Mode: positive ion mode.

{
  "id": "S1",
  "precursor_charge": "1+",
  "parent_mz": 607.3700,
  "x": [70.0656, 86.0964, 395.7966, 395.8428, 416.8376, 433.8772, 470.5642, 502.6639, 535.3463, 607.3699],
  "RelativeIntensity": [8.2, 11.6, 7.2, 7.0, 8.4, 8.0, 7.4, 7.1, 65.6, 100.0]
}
Fragments with one fitting formula: 86.0964 C5H12N+, 70.0656 C4H8N+. Commonly read as 86.0964 (leucine or isoleucine immonium), though other structures fit. No confident formula. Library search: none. RT = 282 s

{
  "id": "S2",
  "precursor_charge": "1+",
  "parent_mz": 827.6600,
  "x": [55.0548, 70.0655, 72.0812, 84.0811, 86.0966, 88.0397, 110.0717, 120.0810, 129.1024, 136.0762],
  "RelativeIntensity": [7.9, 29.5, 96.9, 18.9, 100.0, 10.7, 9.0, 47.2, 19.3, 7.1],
  "label": ["C4H7+", "C4H8N+", "C4H10N+", "C5H10N+", "C5H12N+", "C3H6NO2+", "C5H8N3+", "C8H10N+", "C6H13N2O+", "C8H10NO+"]
}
C44H87N6O8+; most likely C22H43N3O4 as [2M+H]+. No structure assigned. This ion alone may not settle the call. (p = 0.76). RT = 312 s

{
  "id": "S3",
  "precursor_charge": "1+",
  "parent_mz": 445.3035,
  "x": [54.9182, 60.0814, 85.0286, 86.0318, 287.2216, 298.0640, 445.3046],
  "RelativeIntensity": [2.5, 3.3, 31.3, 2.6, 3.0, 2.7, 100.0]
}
Fragments with one fitting formula: 85.0286 C4H5O2+, 60.0814 C3H10N+. Commonly read as 85.0286 (the acylcarnitine marker), though other structures fit. No confident formula. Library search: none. RT = 331 s

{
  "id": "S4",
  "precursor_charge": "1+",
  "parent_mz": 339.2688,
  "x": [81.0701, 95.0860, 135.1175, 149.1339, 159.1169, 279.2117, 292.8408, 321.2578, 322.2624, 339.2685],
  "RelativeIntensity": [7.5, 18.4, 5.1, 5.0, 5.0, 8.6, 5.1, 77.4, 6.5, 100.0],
  "label": ["C6H9+", "C7H11+", "C10H15+", "", "C12H15+", "C21H27+", "", "C24H33+", "", "precursor"]
}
Tentative composition C24H35O+. (p = 0.59). RT = 389 s.
Candidates, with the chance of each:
  CC12CCC(O)CC1=CC(O)C1C2CCC2(C)C(C3=CCCC3)CCC12 as [M+H-H2O]+: 5%
  C#CCC(C)C1CC=C2C3=C(CCC21C)C1(C)CCC(O)CC1CC3 as [M+H]+: 5%
  C=CC(=CC)C1=CCC2C3CC=C4CC(O)CCC4(C)C3CCC12C as [M+H]+: 3%
  none of these: 87%

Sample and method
Organism: Mus musculus
Instrument: Q Exactive
Extract: methanol-water (1:1)
Method: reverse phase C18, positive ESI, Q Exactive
Dataset: ABX 3D Mouse Plates 1-16
Tags: 3DMouse
MassIVE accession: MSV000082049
